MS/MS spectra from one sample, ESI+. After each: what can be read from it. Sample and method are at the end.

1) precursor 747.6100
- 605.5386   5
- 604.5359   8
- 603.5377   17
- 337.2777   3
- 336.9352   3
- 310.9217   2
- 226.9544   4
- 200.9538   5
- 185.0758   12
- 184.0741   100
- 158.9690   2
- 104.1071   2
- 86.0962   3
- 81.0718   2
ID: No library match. Ranked ion formulas (unconfirmed): C41H83N2O9+ (score 0.19, explains 66%). Observed at 398 s.

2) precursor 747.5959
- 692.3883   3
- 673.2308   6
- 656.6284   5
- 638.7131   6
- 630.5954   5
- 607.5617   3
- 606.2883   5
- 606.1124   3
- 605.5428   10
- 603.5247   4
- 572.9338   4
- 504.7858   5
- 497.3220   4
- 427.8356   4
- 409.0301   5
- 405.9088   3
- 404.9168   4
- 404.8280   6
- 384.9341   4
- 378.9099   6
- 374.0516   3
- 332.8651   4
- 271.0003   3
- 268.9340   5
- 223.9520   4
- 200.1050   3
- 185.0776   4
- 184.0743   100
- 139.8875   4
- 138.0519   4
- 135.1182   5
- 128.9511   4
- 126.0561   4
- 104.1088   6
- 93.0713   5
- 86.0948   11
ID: Best ion formula, uncertain: C41H84N2O7P+. A better scan would help confirm this. (p = 0.73). Observed at 377 s.
Fragment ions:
  184.0743 C5H15NO4P+
  630.5954 C38H81NO3P+

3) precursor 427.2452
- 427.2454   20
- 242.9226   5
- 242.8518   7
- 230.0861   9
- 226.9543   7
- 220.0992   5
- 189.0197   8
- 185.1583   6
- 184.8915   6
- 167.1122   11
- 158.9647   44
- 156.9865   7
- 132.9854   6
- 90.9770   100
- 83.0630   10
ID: Best ion formula, uncertain: C24H36NaO5+. A better scan would help confirm this. Some main peaks are unassigned, so the spectrum may be mixed. Observed at 414 s.

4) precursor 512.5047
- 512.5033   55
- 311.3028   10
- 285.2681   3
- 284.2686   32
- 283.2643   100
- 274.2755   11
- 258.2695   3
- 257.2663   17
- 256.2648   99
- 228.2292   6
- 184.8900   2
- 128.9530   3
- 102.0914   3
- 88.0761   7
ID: Ion formula C32H66NO3+; adduct and structure open. A better scan would help confirm this. (p = 0.94). Observed at 405 s.
Fragment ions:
  88.0761 C4H10NO+
  256.2648 C16H34NO+
  274.2755 C16H36NO2+
  283.2643 C18H35O2+
  512.5033 C32H66NO3+ (precursor)

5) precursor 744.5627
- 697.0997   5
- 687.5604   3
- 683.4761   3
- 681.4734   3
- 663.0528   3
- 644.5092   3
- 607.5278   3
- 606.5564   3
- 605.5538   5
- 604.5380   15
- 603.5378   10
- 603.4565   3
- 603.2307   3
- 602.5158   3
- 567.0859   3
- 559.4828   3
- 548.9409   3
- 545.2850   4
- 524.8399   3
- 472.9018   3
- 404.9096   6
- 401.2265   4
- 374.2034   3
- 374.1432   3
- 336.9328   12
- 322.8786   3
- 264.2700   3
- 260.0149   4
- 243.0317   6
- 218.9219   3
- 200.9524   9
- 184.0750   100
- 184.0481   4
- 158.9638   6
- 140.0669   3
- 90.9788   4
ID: Best ion formula, uncertain: C40H79N3O7P+. A better scan would help confirm this. (p = 0.60). Observed at 383 s.
Fragment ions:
  184.0750 C12H10NO+

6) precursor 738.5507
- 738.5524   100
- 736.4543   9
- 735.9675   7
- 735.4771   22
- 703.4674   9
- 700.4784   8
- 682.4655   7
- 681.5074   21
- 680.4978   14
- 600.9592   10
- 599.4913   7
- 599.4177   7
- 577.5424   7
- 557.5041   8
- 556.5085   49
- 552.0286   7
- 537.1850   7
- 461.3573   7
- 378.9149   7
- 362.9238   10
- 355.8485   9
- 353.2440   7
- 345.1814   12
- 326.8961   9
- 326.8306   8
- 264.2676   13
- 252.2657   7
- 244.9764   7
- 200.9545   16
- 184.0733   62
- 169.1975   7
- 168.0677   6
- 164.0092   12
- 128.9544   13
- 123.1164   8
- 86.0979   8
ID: Best ion formula, uncertain: C41H77N3O6P+. A better scan would help confirm this. Observed at 411 s.

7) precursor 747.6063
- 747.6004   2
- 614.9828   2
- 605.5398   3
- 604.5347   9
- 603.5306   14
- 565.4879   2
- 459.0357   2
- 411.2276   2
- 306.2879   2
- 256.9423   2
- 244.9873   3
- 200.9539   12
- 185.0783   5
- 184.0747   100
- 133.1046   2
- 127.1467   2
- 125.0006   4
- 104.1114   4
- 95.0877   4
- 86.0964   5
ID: Best ion formula, uncertain: C41H84N2O7P+. A better scan would help confirm this. (p = 0.67). Observed at 390 s.
Fragment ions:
  86.0964 C5H12N+
  125.0006 C2H6O4P+
  184.0747 C12H10NO+
  747.6004 C41H84N2O7P+ (precursor)

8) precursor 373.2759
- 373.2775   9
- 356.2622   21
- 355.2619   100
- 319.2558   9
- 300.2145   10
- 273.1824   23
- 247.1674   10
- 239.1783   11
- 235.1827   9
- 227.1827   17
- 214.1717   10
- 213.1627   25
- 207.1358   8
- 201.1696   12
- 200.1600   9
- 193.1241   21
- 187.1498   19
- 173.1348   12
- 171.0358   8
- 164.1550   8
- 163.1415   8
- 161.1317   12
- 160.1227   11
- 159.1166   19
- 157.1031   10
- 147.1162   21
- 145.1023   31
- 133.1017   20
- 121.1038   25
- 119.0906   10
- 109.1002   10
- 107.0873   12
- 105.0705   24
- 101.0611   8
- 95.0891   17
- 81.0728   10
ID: Best ion formula, uncertain: C24H37O3+. Likely class: Steroids and steroid derivatives. (p = 0.77). Observed at 338 s.
Fragment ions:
  105.0705 C8H9+
  109.1002 C8H13+
  133.1017 C10H13+
  147.1162 C11H15+
  159.1166 C12H15+
  161.1317 C12H17+
  213.1627 C16H21+
  214.1717 C16H22+•
  239.1783 C18H23+
  355.2619 C24H35O2+ loss of H2O
  373.2775 C24H37O3+ (precursor)

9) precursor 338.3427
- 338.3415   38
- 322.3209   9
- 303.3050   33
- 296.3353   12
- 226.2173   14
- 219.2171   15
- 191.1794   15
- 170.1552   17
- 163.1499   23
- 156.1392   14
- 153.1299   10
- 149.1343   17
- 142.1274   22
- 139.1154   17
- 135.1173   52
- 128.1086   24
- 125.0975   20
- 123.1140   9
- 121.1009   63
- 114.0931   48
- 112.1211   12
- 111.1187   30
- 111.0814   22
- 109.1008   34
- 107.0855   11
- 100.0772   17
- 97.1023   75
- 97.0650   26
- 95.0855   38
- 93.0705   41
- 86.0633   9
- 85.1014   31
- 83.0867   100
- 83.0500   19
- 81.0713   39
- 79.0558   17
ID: Ion formula C22H44NO+; adduct and structure open. A better scan would help confirm this. Observed at 388 s.

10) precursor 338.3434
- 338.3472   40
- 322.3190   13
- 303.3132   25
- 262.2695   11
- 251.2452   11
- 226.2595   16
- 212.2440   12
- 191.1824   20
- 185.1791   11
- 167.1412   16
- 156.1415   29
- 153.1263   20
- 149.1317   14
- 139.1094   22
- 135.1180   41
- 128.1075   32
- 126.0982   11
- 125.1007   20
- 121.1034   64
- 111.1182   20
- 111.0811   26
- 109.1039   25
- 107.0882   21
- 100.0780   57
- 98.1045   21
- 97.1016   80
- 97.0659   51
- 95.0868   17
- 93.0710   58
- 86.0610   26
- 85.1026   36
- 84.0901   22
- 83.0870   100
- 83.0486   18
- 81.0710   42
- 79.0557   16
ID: Ion formula C22H44NO+; adduct and structure open. A better scan would help confirm this. Observed at 378 s.

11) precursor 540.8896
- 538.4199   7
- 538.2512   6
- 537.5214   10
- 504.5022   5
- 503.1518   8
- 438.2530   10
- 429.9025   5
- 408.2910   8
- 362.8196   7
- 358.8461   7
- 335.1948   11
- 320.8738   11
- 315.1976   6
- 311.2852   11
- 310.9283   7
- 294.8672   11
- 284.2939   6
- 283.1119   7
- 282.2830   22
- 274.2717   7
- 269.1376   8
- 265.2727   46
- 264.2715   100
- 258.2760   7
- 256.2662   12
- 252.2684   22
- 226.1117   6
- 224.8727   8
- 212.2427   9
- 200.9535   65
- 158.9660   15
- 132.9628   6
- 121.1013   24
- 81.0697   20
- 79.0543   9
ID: Reads as inorganic or metal-containing ion. A better scan would help confirm this. (p = 0.73). Observed at 399 s.

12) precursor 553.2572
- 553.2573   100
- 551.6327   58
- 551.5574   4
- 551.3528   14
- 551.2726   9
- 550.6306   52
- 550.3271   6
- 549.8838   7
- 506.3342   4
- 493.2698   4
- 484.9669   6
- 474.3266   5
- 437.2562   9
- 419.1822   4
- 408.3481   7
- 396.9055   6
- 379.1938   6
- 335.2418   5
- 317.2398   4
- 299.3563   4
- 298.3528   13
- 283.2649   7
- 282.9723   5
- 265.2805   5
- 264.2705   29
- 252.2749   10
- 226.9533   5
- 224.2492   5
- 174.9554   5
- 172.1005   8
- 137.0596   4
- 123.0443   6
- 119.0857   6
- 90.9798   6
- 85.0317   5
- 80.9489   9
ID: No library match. Formula: undetermined. By mass alone: 123.0443 C7H7O2+, 119.0857 C9H11+. Observed at 414 s.

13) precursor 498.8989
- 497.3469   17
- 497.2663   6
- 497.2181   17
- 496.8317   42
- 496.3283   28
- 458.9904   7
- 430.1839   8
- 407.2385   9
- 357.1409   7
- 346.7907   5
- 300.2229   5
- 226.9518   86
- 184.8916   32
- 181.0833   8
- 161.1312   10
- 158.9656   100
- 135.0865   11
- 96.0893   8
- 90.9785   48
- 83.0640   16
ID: Reads as inorganic or metal-containing ion. (p = 0.80). Observed at 406 s.

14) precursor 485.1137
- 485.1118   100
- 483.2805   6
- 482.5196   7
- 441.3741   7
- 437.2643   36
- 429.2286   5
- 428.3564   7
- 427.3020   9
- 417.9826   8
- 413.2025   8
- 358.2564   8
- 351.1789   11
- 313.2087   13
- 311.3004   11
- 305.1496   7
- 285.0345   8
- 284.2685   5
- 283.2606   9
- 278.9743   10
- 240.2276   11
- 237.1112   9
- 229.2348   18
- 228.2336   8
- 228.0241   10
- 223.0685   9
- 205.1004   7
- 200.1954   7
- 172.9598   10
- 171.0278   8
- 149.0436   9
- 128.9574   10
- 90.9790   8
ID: Best ion formula, uncertain: C23H21F3N2NaO3S+. Another ion of the same compound would help confirm this. Observed at 409 s.

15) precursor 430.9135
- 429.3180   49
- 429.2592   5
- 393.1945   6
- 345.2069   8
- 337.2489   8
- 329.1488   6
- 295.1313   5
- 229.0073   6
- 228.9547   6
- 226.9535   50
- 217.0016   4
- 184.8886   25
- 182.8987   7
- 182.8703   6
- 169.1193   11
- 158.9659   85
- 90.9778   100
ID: Reads as salt cluster ion (C6H6O12Na7+). (p = 0.84). Observed at 409 s.

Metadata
MS platform: maXis
Extract: methanol
Run type: medium control
Medium: fecal culture medium with bile salts
Time: 72 h anaerobic incubation
Strain: Clostridiales sp. OBRC5_5
Method: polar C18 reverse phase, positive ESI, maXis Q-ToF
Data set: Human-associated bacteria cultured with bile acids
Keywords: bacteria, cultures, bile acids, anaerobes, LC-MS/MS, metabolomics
